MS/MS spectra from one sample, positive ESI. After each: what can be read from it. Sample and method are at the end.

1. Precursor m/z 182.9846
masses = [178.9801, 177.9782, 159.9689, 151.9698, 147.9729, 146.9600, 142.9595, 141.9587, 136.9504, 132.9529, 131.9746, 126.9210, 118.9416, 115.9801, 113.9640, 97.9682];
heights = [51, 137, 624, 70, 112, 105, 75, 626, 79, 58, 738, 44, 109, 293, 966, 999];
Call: Reads as inorganic or metal-containing ion. Estimated probability 0.80. Elutes at 10.6 min.

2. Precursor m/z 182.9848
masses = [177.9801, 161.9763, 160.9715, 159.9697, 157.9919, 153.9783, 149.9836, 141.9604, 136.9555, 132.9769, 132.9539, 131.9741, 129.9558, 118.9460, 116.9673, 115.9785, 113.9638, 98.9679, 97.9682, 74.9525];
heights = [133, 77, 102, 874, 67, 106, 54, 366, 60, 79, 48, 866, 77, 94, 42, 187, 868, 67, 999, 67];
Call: Reads as inorganic or metal-containing ion. Estimated probability 0.80. Elutes at 10.7 min.

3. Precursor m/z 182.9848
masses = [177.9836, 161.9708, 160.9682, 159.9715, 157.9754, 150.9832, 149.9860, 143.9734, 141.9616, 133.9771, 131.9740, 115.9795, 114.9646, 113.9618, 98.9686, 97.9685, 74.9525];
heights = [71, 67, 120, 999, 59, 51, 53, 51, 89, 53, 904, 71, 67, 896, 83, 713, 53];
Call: Reads as inorganic or metal-containing ion. Estimated probability 0.80. Elutes at 10.6 min.

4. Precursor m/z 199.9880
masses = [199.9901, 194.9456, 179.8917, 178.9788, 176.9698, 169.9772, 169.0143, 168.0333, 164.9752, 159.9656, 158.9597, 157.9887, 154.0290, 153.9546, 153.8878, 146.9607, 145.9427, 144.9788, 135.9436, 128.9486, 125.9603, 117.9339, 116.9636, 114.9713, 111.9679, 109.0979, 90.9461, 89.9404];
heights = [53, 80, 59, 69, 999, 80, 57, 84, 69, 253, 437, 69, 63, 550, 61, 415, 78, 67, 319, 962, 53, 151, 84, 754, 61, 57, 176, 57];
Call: Reads as inorganic or metal-containing ion. Estimated probability 0.80. Elutes at 10.6 min.

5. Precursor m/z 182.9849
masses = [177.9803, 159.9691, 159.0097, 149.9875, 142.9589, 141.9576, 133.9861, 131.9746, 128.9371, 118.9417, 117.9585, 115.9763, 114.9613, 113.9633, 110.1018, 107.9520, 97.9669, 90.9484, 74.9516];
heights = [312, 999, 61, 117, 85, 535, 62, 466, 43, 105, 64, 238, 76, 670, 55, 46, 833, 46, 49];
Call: Reads as inorganic or metal-containing ion. Estimated probability 0.80. Elutes at 10.6 min.

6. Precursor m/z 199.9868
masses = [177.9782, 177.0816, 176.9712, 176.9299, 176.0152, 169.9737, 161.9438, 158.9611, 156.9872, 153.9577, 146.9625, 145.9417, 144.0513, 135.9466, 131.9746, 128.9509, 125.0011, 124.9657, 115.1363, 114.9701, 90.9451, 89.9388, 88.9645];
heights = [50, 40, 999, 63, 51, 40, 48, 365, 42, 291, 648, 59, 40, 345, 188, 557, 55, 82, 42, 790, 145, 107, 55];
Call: Reads as inorganic or metal-containing ion. Estimated probability 0.80. Elutes at 10.6 min.

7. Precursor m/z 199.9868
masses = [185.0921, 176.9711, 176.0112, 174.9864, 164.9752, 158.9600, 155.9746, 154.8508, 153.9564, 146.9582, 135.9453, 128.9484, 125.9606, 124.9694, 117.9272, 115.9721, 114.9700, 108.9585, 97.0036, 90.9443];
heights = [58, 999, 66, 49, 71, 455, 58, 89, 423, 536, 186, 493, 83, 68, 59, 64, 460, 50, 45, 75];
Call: Reads as inorganic or metal-containing ion. Estimated probability 0.80. Elutes at 10.7 min.

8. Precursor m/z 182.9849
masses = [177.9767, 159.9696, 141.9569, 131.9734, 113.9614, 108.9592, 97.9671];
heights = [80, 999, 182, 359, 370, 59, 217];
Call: Reads as inorganic or metal-containing ion. Estimated probability 0.80. Elutes at 10.7 min.

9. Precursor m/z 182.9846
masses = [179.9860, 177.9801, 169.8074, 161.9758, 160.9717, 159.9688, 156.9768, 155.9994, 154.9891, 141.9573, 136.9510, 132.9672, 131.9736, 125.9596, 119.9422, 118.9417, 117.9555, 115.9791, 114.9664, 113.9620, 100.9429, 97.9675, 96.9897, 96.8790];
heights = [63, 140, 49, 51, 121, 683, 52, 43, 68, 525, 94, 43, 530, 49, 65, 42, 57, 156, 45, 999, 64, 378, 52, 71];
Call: Reads as inorganic or metal-containing ion. Estimated probability 0.80. Elutes at 10.7 min.

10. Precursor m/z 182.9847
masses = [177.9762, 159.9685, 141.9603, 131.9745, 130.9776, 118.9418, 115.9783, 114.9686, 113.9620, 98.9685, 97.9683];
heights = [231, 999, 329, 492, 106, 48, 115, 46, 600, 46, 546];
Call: Reads as inorganic or metal-containing ion. Estimated probability 0.80. Elutes at 10.7 min.

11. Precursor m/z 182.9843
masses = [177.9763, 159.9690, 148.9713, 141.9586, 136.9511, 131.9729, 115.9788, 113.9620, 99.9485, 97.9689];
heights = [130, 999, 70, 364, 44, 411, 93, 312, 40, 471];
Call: Reads as inorganic or metal-containing ion. Estimated probability 0.80. Elutes at 10.7 min.

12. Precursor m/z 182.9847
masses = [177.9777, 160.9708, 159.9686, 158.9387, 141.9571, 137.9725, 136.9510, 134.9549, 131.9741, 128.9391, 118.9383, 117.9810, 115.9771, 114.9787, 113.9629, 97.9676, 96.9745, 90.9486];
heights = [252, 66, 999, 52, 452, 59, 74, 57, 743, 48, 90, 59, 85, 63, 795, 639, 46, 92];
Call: Reads as inorganic or metal-containing ion. Estimated probability 0.80. Elutes at 10.6 min.

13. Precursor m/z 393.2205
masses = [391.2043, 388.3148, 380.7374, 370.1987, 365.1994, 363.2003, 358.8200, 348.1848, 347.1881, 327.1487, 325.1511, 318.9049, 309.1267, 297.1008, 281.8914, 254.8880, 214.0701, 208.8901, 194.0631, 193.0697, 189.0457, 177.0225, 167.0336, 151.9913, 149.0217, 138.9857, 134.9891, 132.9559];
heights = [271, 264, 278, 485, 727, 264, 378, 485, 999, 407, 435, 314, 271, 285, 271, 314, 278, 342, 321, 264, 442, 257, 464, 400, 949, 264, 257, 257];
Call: Best ion formula, uncertain: C21H33N2O3S+. Elutes at 10.6 min.

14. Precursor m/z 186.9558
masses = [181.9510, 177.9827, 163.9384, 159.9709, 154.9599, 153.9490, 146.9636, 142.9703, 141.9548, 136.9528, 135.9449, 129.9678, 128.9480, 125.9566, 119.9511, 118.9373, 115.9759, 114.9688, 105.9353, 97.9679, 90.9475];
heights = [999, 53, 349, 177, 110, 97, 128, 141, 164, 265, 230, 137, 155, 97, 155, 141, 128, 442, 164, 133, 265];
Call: Reads as inorganic or metal-containing ion. Estimated probability 0.80. Elutes at 10.6 min.

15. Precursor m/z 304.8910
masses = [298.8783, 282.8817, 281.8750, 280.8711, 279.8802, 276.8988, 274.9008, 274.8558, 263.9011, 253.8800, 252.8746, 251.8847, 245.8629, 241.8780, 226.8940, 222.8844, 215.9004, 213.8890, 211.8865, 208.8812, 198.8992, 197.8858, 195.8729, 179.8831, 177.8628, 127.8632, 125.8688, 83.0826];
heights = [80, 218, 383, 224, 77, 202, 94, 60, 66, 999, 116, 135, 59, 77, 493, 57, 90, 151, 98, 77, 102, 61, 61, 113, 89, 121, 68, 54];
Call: Reads as inorganic or metal-containing ion. Estimated probability 0.80. Elutes at 10.7 min.

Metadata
Species: Homo sapiens
MS platform: maXis
Sample: method: maXis QTOF LC-MS
Study: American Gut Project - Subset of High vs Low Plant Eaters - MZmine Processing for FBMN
